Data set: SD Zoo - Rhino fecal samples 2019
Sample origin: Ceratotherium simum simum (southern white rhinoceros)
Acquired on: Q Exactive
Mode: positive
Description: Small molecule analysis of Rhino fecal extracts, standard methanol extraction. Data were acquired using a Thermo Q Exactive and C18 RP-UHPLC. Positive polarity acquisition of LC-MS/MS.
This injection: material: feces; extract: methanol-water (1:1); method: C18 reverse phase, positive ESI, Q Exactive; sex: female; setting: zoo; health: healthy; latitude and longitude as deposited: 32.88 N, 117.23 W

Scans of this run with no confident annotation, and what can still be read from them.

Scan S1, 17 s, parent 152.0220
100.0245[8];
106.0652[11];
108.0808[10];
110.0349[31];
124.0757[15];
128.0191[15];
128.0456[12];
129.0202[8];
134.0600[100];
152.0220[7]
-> Best ion formula, uncertain: C4H7KN3O+. This ion alone may not settle the call.

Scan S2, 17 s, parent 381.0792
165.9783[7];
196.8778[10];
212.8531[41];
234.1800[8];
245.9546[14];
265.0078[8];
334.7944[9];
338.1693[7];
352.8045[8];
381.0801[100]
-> Reads as inorganic or metal-containing ion. Confidence 0.65.

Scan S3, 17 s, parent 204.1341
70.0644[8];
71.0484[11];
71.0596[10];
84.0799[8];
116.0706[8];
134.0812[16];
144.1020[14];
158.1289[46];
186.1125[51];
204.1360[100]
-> Mass differences fit CH2O2 to 158.1289. Small ions: 158.1289 C7H16N3O+, 144.1020 C7H14NO2+, 134.0812 C5H12NO3+, 116.0706 C5H10NO2+.

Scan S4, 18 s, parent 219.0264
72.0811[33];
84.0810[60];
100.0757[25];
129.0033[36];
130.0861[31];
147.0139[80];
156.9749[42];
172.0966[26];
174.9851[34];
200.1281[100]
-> No annotation.

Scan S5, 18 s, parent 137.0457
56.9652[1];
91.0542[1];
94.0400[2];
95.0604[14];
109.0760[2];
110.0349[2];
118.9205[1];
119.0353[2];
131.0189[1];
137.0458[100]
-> Likely formula C5H4N4O ([M+H]+, ion C5H5N4O+).

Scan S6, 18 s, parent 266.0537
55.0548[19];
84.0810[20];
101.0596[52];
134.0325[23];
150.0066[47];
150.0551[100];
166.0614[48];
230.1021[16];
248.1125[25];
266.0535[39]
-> Tentatively Deoxycytidine, N=c1ccn(C2CC(O)C(CO)O2)c(O)n1 (C9H13N3O4, [M+K]+). Confidence 0.57.
Peak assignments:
266.0535 precursor
166.0614 C7H8N3O2+ loss of C2H5KO2
150.0551 C8H8NO2+
150.0066 C4H5KN3O+
101.0596 C5H9O2+
84.0810 C5H10N+
55.0548 C4H7+
Structure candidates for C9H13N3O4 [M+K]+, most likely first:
Deoxycytidine, N=c1ccn(C2CC(O)C(CO)O2)c(O)n1, p=0.57
something else, p=0.43

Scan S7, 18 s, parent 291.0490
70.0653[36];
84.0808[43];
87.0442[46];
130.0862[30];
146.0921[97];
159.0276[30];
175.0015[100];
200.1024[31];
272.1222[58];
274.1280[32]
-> Tentatively Deoxyinosine, O=c1[nH]cnc2c1ncn2C1CC(O)C(CO)O1 (C10H12N4O4, [M+K]+).

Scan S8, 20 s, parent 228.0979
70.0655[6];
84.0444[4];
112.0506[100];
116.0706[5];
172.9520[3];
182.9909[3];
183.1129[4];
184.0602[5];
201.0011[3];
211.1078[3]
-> Tentatively Deoxycytidine, N=c1ccn(C2CC(O)C(CO)O2)c(O)n1 or a related isomer (C9H13N3O4, [M+H]+). Confidence 0.55.
Peak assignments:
184.0602 C8H10NO4+ loss of CH4N2
116.0706 C5H10NO2+
112.0506 C4H6N3O+
70.0655 C4H8N+
Structure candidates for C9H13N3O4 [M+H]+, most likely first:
Deoxycytidine, N=c1ccn(C2CC(O)C(CO)O2)c(O)n1, p=0.49
O=c1nccc(NC2CC(O)C(CO)O2)[nH]1, p=0.05
Pentopyranine-C, N=c1ccn(C2OCC(O)CC2O)c(O)n1, p=0.03
something else, p=0.43

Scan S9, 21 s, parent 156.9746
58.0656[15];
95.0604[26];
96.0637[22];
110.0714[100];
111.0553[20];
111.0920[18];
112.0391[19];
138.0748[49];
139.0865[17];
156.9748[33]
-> Unassigned.

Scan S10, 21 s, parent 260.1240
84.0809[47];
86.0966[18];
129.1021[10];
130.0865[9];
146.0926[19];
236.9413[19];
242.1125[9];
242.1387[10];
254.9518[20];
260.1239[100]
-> Likely formula C10H17N3O5 ([M+H]+, ion C10H18N3O5+). Likely class: Carboxylic acids and derivatives. Confidence 0.86.
Peak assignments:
260.1239 precursor
146.0926 C5H12N3O2+
130.0865 C6H12NO2+
129.1021 C6H13N2O+
86.0966 C5H12N+
84.0809 C5H10N+

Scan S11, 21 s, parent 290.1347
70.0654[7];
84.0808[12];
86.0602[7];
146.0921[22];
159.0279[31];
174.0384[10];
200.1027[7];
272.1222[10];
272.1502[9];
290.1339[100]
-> Small ions: 146.0921 C5H12N3O2+, 86.0602 C4H8NO+, 84.0808 C5H10N+, 70.0654 C4H8N+. Commonly read as 84.0808 (lysine or pipecolate immonium), 70.0654 (proline immonium), though other structures fit.

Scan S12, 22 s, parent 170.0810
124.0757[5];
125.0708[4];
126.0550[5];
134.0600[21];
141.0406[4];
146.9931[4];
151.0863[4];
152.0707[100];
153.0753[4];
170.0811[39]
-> [M+H]+ of C8H11NO3, probably pyridoxine, Cc1ncc(CO)c(CO)c1O. Likely class: Pyridines and derivatives. Confidence 0.78.
Peak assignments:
170.0811 precursor
152.0707 C8H10NO2+ loss of H2O
134.0600 C8H8NO+ loss of 2 H2O
126.0550 C6H8NO2+ loss of C2H4O
124.0757 C7H10NO+ loss of CH2O2
Structure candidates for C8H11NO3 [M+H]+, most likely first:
pyridoxine, Cc1ncc(CO)c(CO)c1O, p=0.78
something else, p=0.22

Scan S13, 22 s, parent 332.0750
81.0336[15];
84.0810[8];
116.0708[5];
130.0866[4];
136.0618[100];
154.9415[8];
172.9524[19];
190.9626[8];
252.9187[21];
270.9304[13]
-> Tentatively Deoxyadenosine monophosphate, Nc1ncnc2c1ncn2C1CC(O)C(COP(=O)(O)O)O1 (C10H14N5O6P, [M+H]+). This scan alone may not settle the call. Confidence 0.70.
Peak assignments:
136.0618 C5H6N5+
130.0866 C6H12NO2+
116.0708 C5H10NO2+
84.0810 C5H10N+
81.0336 C5H5O+
Structure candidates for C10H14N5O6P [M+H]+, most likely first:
Deoxyadenosine monophosphate, Nc1ncnc2c1ncn2C1CC(O)C(COP(=O)(O)O)O1, p=0.70
something else, p=0.30

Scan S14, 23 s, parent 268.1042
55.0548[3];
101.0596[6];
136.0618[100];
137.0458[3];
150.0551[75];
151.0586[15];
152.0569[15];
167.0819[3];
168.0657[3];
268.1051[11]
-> [M+H]+ of C10H13N5O4, probably Adenosine, Nc1ncnc2c1ncn2C1OC(CO)C(O)C1O. Likely class: Purine nucleosides. Confidence 0.75.
Peak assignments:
268.1051 precursor
150.0551 C8H8NO2+
136.0618 C5H6N5+ protonated adenine
101.0596 C5H9O2+
Structure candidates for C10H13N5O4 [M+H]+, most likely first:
Adenosine, Nc1ncnc2c1ncn2C1OC(CO)C(O)C1O, p=0.75
something else, p=0.25

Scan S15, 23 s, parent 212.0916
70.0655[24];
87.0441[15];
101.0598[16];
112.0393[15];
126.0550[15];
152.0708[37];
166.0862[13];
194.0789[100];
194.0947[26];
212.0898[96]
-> Mass differences fit CH2O2 to 166.0862, C2H4O2 to 152.0708. Small ions: 152.0708 C8H10NO2+, 126.0550 C6H8NO2+, 112.0393 C5H6NO2+, 101.0598 C5H9O2+, 87.0441 C4H7O2+, 70.0655 C4H8N+. Commonly read as 70.0655 (proline immonium), though other structures fit.

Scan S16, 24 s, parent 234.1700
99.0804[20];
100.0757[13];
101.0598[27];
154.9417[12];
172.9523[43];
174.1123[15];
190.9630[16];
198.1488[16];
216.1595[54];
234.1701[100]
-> Likely formula C11H23NO4 ([M+H]+, ion C11H24NO4+). Confidence 0.72.
Peak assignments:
234.1701 precursor
216.1595 C11H22NO3+ loss of H2O
198.1488 C11H20NO2+ loss of 2 H2O
174.1123 C8H16NO3+ loss of C3H8O
101.0598 C5H9O2+
100.0757 C5H10NO+
99.0804 C6H11O+

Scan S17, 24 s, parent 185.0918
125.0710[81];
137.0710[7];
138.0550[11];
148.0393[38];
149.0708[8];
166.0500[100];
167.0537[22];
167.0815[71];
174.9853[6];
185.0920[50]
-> Ion formula C8H13N2O3+; adduct and structure open. Confidence 1.00.
Peak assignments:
185.0920 precursor
167.0815 C8H11N2O2+ loss of H2O
149.0708 C8H9N2O+ loss of 2 H2O
138.0550 C7H8NO2+ loss of CH5NO
137.0710 C7H9N2O+ loss of CH4O2
125.0710 C6H9N2O+ loss of C2H4O2

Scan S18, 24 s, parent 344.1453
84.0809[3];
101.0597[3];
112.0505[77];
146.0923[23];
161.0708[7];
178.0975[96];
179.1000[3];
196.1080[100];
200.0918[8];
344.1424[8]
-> Best ion formula, uncertain: C14H22N3O7+. This ion alone may not settle the call. Confidence 0.78.
Peak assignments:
344.1424 precursor
200.0918 C9H14NO4+
196.1080 C9H14N3O2+
178.0975 C9H12N3O+
161.0708 C9H9N2O+
146.0923 C5H12N3O2+
112.0505 C4H6N3O+

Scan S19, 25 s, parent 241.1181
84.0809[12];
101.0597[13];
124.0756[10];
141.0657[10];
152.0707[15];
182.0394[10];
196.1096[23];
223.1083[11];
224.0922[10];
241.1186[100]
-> Ion formula C11H17N2O4+; adduct and structure open. Confidence 0.91.
Peak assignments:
241.1186 precursor
224.0922 C11H14NO4+ loss of NH3
223.1083 C11H15N2O3+ loss of H2O
152.0707 C8H10NO2+ loss of C3H7NO2
141.0657 C6H9N2O2+
124.0756 C7H10NO+
101.0597 C5H9O2+
84.0809 C5H10N+

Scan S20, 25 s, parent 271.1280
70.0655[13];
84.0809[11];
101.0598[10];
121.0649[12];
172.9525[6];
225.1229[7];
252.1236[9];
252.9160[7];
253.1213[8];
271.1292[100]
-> Likely formula C12H18N2O5 ([M+H]+, ion C12H19N2O5+). Likely class: Carboxylic acids and derivatives. This scan alone may not settle the call. Confidence 0.71.
Peak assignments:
271.1292 precursor
225.1229 C11H17N2O3+ loss of CH2O2
121.0649 C8H9O+
101.0598 C5H9O2+
84.0809 C5H10N+
70.0655 C4H8N+

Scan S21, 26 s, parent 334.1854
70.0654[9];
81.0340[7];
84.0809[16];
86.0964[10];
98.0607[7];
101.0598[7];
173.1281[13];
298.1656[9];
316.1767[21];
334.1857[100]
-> Best ion formula, uncertain: C15H28NO7+. This scan alone may not settle the call. Confidence 0.77.
Peak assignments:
334.1857 precursor
316.1767 C15H26NO6+ loss of H2O
298.1656 C15H24NO5+ loss of 2 H2O
101.0598 C5H9O2+
98.0607 C5H8NO+
86.0964 C5H12N+
84.0809 C5H10N+
81.0340 C5H5O+
70.0654 C4H8N+

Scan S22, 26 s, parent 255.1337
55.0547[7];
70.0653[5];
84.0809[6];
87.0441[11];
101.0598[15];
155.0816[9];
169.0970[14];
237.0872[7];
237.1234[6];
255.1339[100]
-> Likely formula C12H18N2O4 ([M+H]+, ion C12H19N2O4+). Confidence 0.79.
Peak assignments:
255.1339 precursor
237.1234 C12H17N2O3+ loss of H2O
169.0970 C8H13N2O2+ loss of C4H6O2
155.0816 C7H11N2O2+
101.0598 C5H9O2+
87.0441 C4H7O2+
84.0809 C5H10N+
70.0653 C4H8N+
55.0547 C4H7+

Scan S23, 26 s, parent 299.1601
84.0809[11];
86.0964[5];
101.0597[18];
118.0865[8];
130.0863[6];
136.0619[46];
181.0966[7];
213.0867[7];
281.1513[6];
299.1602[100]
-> Ion formula C14H23N2O5+; adduct and structure open. This scan alone may not settle the call. Confidence 0.94.
Peak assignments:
299.1602 precursor
213.0867 C9H13N2O4+ loss of C5H10O
181.0966 C9H13N2O2+
130.0863 C6H12NO2+
118.0865 C5H12NO2+
101.0597 C5H9O2+
86.0964 C5H12N+
84.0809 C5H10N+

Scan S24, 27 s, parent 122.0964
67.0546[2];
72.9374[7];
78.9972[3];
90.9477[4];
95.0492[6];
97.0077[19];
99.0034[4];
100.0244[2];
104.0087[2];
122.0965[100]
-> Best ion formula, uncertain: C8H12N+. This scan alone may not settle the call.

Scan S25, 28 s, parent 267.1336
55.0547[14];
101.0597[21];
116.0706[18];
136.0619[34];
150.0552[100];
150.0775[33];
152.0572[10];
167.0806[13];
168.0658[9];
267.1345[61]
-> Best ion formula, uncertain: C13H19N2O4+. This ion alone may not settle the call. Confidence 0.86.
Peak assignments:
267.1345 precursor
168.0658 C8H10NO3+ loss of C5H9NO
152.0572 C7H8N2O2+•
150.0552 C8H8NO2+
116.0706 C5H10NO2+
101.0597 C5H9O2+
55.0547 C4H7+

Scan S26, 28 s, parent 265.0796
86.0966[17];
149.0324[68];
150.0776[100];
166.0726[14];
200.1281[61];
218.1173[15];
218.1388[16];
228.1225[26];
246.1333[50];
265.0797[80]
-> Ion formula C10H14N2NaO5+; adduct and structure open.

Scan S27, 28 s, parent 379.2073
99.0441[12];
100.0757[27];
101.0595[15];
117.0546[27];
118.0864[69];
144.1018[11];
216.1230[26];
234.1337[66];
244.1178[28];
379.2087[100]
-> Likely formula C16H30N2O8 ([M+H]+, ion C16H31N2O8+). Confidence 0.86.
Peak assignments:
379.2087 precursor
244.1178 C11H18NO5+
234.1337 C10H20NO5+
216.1230 C10H18NO4+
144.1018 C7H14NO2+
118.0864 C5H12NO2+
117.0546 C5H9O3+
101.0595 C5H9O2+
100.0757 C5H10NO+
99.0441 C5H7O2+

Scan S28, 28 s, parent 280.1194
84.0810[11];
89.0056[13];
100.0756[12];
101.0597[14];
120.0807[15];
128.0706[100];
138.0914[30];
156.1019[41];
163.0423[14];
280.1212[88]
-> Small ions: 156.1019 C8H14NO2+, 138.0914 C8H12NO+, 128.0706 C6H10NO2+, 120.0807 C8H10N+, 101.0597 C5H9O2+, 100.0756 C5H10NO+, 84.0810 C5H10N+. Commonly read as 120.0807 (phenylalanine immonium), though other structures fit.

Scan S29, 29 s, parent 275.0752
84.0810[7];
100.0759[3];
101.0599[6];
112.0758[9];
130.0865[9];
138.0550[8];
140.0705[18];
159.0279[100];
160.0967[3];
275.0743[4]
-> Tentatively Deoxyinosine, O=c1[nH]cnc2c1ncn2C1CC(O)C(CO)O1 or a related isomer (C10H12N4O4, [M+Na]+). Likely class: Purine nucleosides. Confidence 0.63.
Peak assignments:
275.0743 precursor
159.0279 C5H4N4NaO+
140.0705 C7H10NO2+
138.0550 C7H8NO2+
112.0758 C6H10NO+
101.0599 C5H9O2+
84.0810 C5H10N+
Structure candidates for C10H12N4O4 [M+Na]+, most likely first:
Deoxyinosine, O=c1[nH]cnc2c1ncn2C1CC(O)C(CO)O1, p=0.48
something else, p=0.52

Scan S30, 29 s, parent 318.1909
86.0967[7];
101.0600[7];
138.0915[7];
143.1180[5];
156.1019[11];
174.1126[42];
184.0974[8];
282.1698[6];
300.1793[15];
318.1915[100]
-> Best ion formula, uncertain: C15H28NO6+. This scan alone may not settle the call. Confidence 0.82.
Peak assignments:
318.1915 precursor
282.1698 C15H24NO4+ loss of 2 H2O
184.0974 C9H14NO3+
174.1126 C8H16NO3+
156.1019 C8H14NO2+
138.0915 C8H12NO+
101.0600 C5H9O2+
86.0967 C5H12N+
Structure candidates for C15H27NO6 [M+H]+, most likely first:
CC(C)C(O)(C(=O)OCC1CC[N+]2([O-])CCC(O)C12)C(C)O, p=0.17
CC(C)C(O)(C(=O)OC1CC[N+]2([O-])CCC(CO)C12)C(C)O, p=0.11
something else, p=0.72

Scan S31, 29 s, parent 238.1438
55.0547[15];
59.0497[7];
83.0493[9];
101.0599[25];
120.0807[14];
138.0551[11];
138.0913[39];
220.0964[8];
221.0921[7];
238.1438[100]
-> Likely formula C13H19NO3 ([M+H]+, ion C13H20NO3+). Confidence 0.70.
Peak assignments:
238.1438 precursor
138.0913 C8H12NO+
138.0551 C7H8NO2+
120.0807 C8H10N+
101.0599 C5H9O2+
83.0493 C5H7O+
59.0497 C3H7O+
55.0547 C4H7+
Structure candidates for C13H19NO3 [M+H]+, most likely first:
7-Angelylretronecine, CC=C(C)C(=O)OC1CCN2CC=C(CO)C12, p=0.38
CC=C(C)C(=O)OCC1=CCN2CCC(O)C12, p=0.07
CC=C(C)C(=O)OCC1=CCN2CC(O)CC12, p=0.06
CC=C(C)C(=O)OC1CC2C(CO)=CCN2C1, p=0.05
something else, p=0.44

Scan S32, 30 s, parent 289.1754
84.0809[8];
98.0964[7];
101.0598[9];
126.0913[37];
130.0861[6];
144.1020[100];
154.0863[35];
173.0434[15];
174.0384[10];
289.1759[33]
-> Best ion formula, uncertain: C13H25N2O5+. Confidence 0.51.
Peak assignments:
289.1759 precursor
154.0863 C8H12NO2+
144.1020 C7H14NO2+
130.0861 C6H12NO2+
126.0913 C7H12NO+
101.0598 C5H9O2+
98.0964 C6H12N+
84.0809 C5H10N+

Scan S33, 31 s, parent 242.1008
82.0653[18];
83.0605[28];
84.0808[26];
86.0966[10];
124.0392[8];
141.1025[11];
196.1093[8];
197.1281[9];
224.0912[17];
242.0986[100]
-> Mass differences fit H2O to 224.0912. Small ions: 124.0392 C6H6NO2+, 86.0966 C5H12N+, 84.0808 C5H10N+, 83.0605 C4H7N2+, 82.0653 C5H8N+. Commonly read as 86.0966 (leucine or isoleucine immonium), 84.0808 (lysine or pipecolate immonium), though other structures fit.

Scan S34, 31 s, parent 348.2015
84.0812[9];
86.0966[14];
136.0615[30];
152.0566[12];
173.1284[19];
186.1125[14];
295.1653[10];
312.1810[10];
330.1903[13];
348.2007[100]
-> Mass differences fit H2O to 330.1903, 2 H2O to 312.1810. Small ions: 173.1284 C8H17N2O2+, 136.0615 C5H6N5+, 86.0966 C5H12N+, 84.0812 C5H10N+. Commonly read as 136.0615 (protonated adenine), 86.0966 (leucine or isoleucine immonium), 84.0812 (lysine or pipecolate immonium), though other structures fit.
